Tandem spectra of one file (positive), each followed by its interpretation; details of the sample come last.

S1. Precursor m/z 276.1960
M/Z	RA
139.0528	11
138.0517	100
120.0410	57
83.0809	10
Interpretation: Composition C17H26NO2+; not identified further. Much of the strong signal is not assigned to this ion. tR 345 s.

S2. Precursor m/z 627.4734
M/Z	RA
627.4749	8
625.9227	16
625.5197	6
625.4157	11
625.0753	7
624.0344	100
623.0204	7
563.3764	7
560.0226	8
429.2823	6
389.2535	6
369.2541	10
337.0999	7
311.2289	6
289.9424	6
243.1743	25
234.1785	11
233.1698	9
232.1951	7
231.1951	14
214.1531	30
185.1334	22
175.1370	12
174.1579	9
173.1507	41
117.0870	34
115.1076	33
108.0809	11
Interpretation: Small ions: 174.1579 C8H20N3O+, 108.0809 C7H10N+. tR 388 s.

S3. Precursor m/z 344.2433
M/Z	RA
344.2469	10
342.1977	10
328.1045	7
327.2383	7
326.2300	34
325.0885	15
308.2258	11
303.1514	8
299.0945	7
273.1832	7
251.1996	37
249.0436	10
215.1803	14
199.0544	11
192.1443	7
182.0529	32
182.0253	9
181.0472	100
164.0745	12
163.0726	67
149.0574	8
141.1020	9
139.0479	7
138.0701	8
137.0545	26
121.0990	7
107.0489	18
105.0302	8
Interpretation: Ion formula probably C18H34NO5+. tR 172 s.
Annotated peaks: 107.0489 C7H7O+; 121.0990 C9H13+; 149.0574 C9H9O2+; 181.0472 C9H9O4+; 215.1803 C16H23+; 251.1996 C16H27O2+; 273.1832 C18H25O2+; 326.2300 C18H32NO4+

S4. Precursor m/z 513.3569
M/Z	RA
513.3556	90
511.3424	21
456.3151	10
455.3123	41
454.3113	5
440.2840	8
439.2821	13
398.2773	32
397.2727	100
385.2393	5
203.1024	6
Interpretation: Ion formula probably C30H50NaO5+. This scan alone may not settle the call. tR 317 s.
Annotated peaks: 203.1024 C11H16NaO2+; 397.2727 C24H38NaO3+; 439.2821 C26H40NaO4+; 513.3556 C30H50NaO5+ precursor

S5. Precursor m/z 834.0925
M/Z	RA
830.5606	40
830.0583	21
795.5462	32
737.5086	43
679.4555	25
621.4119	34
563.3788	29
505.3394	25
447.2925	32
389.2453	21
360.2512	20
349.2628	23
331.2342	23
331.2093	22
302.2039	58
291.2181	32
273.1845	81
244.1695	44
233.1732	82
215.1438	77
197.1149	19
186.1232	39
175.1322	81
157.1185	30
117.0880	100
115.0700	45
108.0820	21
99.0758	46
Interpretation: Small ions: 108.0820 C7H10N+. tR 391 s.

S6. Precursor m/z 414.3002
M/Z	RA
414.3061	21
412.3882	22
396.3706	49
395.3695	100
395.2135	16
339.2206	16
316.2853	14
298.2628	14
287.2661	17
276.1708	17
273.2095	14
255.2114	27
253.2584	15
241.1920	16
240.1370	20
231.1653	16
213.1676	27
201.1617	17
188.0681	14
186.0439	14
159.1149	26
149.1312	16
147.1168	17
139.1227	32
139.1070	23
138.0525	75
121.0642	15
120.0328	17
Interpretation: Small ions: 147.1168 C11H15+, 139.1227 C8H15N2+. tR 340 s.

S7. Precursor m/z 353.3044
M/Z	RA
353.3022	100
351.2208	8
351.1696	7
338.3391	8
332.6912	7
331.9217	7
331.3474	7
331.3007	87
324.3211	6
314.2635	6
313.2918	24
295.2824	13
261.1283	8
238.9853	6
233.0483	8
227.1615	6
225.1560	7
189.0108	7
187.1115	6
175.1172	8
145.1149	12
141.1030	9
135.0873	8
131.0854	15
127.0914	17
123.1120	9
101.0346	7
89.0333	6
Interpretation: Small ions: 141.1030 C7H13N2O+, 131.0854 C10H11+. tR 347 s.

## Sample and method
Organism or sample type: Homo sapiens
Instrument: maXis
Sample metadata: material: skin; clinical group: healthy
Title: DrugMetabolism
Keywords: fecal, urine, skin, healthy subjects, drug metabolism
